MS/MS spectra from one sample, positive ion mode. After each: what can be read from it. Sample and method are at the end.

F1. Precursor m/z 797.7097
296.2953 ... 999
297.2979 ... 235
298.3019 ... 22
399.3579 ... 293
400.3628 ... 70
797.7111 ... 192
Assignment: Composition C46H93N4O6+; not identified further. Eluted at 8.2 min.

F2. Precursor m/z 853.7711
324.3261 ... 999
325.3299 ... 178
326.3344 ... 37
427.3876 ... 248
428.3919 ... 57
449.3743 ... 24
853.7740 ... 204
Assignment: Tentative composition C50H101N4O6+. Eluted at 9.1 min.

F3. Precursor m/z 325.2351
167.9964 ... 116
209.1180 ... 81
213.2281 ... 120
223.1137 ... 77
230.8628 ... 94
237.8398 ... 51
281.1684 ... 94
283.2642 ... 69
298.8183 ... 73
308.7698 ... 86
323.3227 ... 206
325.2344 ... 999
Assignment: Composition C17H34NaO4+; not identified further. Another ion of the same compound would help confirm this. Eluted at 8.9 min.

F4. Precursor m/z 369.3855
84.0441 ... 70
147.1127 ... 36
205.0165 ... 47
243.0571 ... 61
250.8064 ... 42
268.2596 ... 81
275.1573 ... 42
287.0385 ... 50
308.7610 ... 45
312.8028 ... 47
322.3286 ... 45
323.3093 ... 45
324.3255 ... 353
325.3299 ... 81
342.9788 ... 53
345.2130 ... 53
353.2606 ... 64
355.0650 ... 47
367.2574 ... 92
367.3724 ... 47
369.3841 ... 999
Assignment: Mass differences fit C2H7N to 324.3255. Formula: undetermined. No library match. Eluted at 9.1 min.

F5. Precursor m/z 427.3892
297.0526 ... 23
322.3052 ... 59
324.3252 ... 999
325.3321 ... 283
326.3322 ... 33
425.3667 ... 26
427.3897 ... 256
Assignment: Ranked ion formulas (unconfirmed): C25H51N2O3+ (score 0.31, explains 38%). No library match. Eluted at 9.4 min.

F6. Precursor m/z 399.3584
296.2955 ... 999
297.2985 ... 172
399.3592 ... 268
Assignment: Tentative composition C23H47N2O3+. Another ion of the same compound would help confirm this. Eluted at 8.2 min.

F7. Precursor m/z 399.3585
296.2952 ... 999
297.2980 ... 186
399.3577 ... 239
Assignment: Tentative composition C23H47N2O3+. Another ion of the same compound would help confirm this. Eluted at 8.3 min.

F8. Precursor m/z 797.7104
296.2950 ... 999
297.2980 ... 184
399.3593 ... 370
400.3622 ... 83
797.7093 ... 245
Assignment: Composition C46H93N4O6+; not identified further. Eluted at 8.2 min.

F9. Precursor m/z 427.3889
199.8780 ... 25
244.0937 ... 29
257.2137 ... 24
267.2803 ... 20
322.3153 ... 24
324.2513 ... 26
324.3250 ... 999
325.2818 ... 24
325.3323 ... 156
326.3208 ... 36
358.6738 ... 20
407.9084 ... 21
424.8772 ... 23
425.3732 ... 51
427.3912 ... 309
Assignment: Ranked ion formulas (unconfirmed): C25H51N2O3+ (score 0.36, explains 37%). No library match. Eluted at 9.4 min.

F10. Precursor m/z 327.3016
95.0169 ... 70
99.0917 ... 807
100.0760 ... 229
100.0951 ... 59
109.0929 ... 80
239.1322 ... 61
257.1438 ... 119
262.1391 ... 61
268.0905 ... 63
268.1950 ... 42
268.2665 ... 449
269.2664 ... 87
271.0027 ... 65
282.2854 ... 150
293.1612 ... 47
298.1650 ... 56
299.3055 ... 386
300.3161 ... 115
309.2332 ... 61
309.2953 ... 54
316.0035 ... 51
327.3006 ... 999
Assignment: Mass differences fit CO to 299.3055. Formula: undetermined. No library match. Eluted at 8.5 min.

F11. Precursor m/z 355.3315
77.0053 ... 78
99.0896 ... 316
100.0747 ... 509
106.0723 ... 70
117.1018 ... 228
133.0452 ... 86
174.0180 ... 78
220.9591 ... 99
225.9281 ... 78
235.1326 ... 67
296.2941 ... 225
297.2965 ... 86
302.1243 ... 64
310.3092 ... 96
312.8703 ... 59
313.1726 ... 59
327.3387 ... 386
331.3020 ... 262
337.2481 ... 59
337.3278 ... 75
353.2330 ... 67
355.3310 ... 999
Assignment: Mass differences fit CH3NO to 310.3092. Formula: undetermined. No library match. Eluted at 9.6 min.

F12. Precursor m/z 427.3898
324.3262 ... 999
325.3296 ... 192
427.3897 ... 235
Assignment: Tentative composition C25H51N2O3+. This scan alone may not settle the call. Eluted at 9.2 min.

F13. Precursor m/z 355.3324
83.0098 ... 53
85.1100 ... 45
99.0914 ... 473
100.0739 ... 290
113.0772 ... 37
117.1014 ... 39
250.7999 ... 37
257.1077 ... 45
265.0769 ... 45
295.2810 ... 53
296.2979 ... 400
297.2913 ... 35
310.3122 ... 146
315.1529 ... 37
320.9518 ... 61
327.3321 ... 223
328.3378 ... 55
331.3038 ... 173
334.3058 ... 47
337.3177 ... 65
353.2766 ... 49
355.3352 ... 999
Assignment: Formula: undetermined. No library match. Eluted at 9.6 min.

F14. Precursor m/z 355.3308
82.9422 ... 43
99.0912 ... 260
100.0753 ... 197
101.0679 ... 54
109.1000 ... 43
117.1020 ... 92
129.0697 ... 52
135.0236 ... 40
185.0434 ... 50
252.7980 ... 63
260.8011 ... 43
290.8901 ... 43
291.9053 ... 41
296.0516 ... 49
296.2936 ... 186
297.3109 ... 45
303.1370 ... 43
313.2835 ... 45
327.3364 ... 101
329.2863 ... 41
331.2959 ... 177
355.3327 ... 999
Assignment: Mass differences fit C3H6 to 313.2835. Ranked ion formulas (unconfirmed): C21H43N2O2+ (score 0.27, explains 39%). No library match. Eluted at 9.6 min.

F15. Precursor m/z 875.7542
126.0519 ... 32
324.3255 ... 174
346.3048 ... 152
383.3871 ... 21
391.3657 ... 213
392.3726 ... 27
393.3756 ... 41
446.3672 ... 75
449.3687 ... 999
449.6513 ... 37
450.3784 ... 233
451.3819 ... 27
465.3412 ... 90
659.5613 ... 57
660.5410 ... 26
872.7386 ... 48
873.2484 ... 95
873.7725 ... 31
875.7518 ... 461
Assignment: Tentative composition C50H100N4NaO6+. Another ion of the same compound would help confirm this. Eluted at 9.1 min.
Fragment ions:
  m/z 391.3657 C25H47N2O+
  m/z 446.3672 C25H49N3NaO2+
  m/z 659.5613 C36H75N4O6+
  m/z 875.7518 precursor

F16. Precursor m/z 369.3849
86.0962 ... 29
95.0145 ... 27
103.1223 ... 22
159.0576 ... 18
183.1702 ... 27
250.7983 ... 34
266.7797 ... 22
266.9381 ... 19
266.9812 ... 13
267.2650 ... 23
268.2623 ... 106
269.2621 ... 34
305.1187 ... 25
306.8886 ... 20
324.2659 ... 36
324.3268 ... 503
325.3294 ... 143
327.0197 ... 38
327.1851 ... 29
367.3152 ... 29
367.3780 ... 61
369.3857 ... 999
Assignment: Mass differences fit C2H7N to 324.3268. Formula: undetermined. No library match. Eluted at 8.9 min.

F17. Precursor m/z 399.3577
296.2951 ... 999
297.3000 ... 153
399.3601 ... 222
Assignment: Tentative composition C23H47N2O3+. Eluted at 8.4 min.

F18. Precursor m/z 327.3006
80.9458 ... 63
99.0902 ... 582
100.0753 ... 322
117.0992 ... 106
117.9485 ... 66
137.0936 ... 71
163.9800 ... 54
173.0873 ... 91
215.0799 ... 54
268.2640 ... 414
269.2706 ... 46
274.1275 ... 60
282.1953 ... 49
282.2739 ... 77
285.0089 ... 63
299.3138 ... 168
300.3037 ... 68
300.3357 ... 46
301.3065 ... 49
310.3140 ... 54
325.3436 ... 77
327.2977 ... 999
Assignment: Tentative composition C19H39N2O2+. Eluted at 8.6 min.

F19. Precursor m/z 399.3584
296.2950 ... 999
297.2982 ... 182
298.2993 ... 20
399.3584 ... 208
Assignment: Tentative composition C23H47N2O3+. Another ion of the same compound would help confirm this. Eluted at 8.3 min.

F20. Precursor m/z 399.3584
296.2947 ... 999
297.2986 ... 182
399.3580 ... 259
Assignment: Tentative composition C23H47N2O3+. Another ion of the same compound would help confirm this. Eluted at 8.3 min.

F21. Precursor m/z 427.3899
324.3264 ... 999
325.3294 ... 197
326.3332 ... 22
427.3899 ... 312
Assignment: Tentative composition C25H51N2O3+. This scan alone may not settle the call. Eluted at 9.1 min.

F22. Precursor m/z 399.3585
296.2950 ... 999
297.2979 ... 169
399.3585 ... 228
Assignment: Tentative composition C23H47N2O3+. Another ion of the same compound would help confirm this. Eluted at 8.3 min.

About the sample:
Mass spectrometer: maXis
Method: maXis
Run type: standard
Title: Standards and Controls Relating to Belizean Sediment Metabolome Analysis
Tags: Sediment metabolome
